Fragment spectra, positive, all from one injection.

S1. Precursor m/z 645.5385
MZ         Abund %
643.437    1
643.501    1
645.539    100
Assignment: Ion formula C39H74NaO5+; adduct and structure open. This ion alone may not settle the call. Elutes at 511 s.

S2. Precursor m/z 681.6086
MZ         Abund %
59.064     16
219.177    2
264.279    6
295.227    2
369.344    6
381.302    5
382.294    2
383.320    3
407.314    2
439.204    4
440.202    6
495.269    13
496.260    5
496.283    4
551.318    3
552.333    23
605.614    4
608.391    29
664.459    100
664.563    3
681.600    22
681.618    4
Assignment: Ion formula C41H81N2O5+; adduct and structure open. This ion alone may not settle the call. Some main peaks are unassigned, so the spectrum may be mixed. Elutes at 511 s.

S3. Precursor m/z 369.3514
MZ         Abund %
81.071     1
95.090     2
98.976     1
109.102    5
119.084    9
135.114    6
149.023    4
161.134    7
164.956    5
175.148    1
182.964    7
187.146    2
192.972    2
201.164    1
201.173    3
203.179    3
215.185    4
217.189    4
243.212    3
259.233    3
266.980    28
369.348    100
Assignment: Small ions: 109.102 C8H13+, 81.071 C6H9+. No confident formula. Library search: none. Elutes at 515 s.

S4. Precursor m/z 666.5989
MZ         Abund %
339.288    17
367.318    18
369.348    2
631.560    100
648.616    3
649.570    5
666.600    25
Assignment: Ion formula C41H80NO5+; adduct and structure open. A better scan would help confirm this. Elutes at 515 s.

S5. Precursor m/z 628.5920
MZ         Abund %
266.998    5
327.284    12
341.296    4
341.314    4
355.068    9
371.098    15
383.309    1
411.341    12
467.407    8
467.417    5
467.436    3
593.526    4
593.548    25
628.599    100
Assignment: Best ion formula, uncertain: C40H79NNaO2+. This ion alone may not settle the call. Elutes at 518 s.

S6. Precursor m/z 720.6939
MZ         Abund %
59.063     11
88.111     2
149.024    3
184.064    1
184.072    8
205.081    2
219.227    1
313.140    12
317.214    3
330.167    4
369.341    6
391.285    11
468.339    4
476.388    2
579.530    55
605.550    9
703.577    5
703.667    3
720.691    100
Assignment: Tentative formulas, best first: C45H90N3O3+ (69% of fragment height). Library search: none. Elutes at 522 s.

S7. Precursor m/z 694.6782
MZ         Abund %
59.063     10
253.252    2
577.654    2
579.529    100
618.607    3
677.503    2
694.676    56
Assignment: Reads as inorganic or metal-containing ion. Elutes at 523 s.

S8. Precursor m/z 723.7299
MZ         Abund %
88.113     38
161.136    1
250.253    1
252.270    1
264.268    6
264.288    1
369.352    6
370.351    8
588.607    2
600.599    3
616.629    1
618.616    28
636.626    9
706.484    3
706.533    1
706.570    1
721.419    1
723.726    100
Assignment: Small ions: 88.113 C5H14N+. Tentative formulas, best first: C46H95N2O3+ (43% of fragment height). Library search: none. Elutes at 524 s.

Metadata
Organism: Homo sapiens
Material: plasma
Clinical group: control
Data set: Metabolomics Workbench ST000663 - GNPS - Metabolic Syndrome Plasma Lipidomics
